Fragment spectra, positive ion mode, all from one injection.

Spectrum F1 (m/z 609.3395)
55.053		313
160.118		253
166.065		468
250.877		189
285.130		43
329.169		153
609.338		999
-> Ion formula probably C34H50NaO8+. This scan alone may not settle the call. RT 5.6 min.

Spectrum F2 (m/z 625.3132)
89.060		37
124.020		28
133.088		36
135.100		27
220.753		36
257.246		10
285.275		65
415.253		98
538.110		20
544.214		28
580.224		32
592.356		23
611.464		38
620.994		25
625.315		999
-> Ion formula probably C34H50KO8+. Another ion of the same compound would help confirm this. RT 5.6 min.

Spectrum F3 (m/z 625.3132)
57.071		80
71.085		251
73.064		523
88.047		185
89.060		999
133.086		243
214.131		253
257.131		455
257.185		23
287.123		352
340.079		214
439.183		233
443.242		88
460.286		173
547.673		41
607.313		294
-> Ion formula probably C34H50KO8+. Another ion of the same compound would help confirm this. RT 5.6 min.

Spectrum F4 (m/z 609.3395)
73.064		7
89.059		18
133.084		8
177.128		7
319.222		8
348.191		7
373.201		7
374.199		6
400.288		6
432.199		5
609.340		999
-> Ion formula C34H50NaO8+; adduct and structure open. Another ion of the same compound would help confirm this. RT 5.6 min.

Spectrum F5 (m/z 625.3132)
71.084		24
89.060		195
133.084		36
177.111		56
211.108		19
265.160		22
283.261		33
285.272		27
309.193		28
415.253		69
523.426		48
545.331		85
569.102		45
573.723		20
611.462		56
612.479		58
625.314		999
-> Ion formula probably C34H50KO8+. Another ion of the same compound would help confirm this. RT 5.6 min.

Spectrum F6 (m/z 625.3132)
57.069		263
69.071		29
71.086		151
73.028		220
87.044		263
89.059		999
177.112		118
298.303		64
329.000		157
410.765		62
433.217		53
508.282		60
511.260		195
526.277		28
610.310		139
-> Low-mass fragments fit 89.059 C4H9O2+, 87.044 C4H7O2+, 73.028 C3H5O2+, 71.086 C5H11+, 57.069 C4H9+. RT 5.6 min.

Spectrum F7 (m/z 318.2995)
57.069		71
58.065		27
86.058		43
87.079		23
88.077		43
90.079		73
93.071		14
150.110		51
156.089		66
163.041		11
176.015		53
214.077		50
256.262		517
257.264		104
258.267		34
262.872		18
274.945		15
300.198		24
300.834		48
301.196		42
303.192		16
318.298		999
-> Ion formula probably C18H40NO3+. RT 5.6 min.
Assigned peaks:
  m/z 58.065 C3H8N+
  m/z 256.262 C16H34NO+ loss of C2H6O2
  m/z 318.298 precursor

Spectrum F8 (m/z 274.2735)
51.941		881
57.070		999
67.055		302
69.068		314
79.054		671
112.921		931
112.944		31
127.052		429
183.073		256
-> Ion formula C16H36NO2+; adduct and structure open. Much of the strong signal is not assigned to this ion. RT 5.6 min.

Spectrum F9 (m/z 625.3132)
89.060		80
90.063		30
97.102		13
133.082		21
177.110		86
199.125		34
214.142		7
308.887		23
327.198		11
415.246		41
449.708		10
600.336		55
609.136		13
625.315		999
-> Ion formula probably C34H50KO8+. Another ion of the same compound would help confirm this. RT 5.6 min.

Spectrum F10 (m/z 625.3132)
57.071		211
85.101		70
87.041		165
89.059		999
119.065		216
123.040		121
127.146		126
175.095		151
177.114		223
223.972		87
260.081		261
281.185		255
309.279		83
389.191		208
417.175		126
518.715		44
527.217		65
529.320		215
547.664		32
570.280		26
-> Low-mass fragments fit 89.059 C4H9O2+, 85.101 C6H13+, 57.071 C4H9+. RT 5.6 min.

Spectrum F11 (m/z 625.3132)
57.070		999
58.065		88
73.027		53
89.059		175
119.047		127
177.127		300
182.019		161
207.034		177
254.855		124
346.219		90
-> Low-mass fragments fit 89.059 C4H9O2+, 73.027 C3H5O2+, 58.065 C3H8N+, 57.070 C4H9+. RT 5.6 min.

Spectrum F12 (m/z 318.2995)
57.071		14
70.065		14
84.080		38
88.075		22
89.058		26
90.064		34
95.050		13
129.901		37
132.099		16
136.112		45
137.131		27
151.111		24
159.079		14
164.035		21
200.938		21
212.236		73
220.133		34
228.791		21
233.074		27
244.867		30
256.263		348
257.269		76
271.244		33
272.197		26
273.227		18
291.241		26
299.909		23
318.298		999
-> Ion formula probably C18H40NO3+. RT 5.6 min.
Candidates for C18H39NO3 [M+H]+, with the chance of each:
  2-[dodecyl(2-hydroxyethyl)amino]butane-1,4-diol, CCCCCCCCCCCCN(CCO)C(CO)CCO (11%)
  none of these (89%)
Assigned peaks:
  m/z 84.080 C5H10N+
  m/z 88.075 C4H10NO+
  m/z 136.112 C9H14N+ loss of C9H26O3
  m/z 212.236 C14H30N+ loss of C4H10O3
  m/z 256.263 C16H34NO+ loss of C2H6O2
  m/z 318.298 precursor

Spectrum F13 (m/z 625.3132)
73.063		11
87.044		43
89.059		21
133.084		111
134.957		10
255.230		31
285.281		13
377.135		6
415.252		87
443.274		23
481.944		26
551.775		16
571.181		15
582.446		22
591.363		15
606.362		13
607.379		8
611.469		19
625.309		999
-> Low-mass fragments fit 89.059 C4H9O2+, 87.044 C4H7O2+. RT 5.6 min.

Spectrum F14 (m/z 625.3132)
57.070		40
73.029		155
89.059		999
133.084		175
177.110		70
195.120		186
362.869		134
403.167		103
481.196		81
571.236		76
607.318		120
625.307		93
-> Low-mass fragments fit 89.059 C4H9O2+, 73.029 C3H5O2+. RT 5.6 min.

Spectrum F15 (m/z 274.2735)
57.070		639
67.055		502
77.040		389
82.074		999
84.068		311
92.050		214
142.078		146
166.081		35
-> Ion formula probably C16H36NO2+. RT 5.6 min.

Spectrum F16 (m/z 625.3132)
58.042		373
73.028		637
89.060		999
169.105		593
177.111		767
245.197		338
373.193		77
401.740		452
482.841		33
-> Ion formula probably C34H50KO8+. Another ion of the same compound would help confirm this. RT 5.6 min.

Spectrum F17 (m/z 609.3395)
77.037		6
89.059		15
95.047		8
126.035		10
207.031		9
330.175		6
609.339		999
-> Ion formula probably C34H50NaO8+. This scan alone may not settle the call. RT 5.7 min.
Assigned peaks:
  m/z 95.047 C4H8NaO+
  m/z 609.339 precursor

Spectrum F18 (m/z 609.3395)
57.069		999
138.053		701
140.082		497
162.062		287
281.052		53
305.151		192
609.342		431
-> Tentatively Cc1cc(CCC(=O)OCCOCCOCCOC(=O)CCc2cc(C)c(O)c(C(C)(C)C)c2)cc(C(C)(C)C)c1O (C34H50O8, [M+Na]+). Class: Benzene and substituted derivatives. Another ion of the same compound would help confirm this. RT 5.7 min.
Assigned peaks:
  m/z 57.069 C4H9+
  m/z 305.151 C19H22NaO2+
  m/z 609.342 precursor

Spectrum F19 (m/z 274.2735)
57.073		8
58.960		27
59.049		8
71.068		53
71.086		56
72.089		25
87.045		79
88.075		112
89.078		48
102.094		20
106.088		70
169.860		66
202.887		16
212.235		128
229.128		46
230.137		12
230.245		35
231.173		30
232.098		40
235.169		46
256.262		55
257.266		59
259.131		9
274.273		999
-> Ion formula C16H36NO2+; adduct and structure open. RT 5.7 min.

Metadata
Species: Tunicata
Mass spectrometer: 6545 Q-TOF LC/MS
Preparation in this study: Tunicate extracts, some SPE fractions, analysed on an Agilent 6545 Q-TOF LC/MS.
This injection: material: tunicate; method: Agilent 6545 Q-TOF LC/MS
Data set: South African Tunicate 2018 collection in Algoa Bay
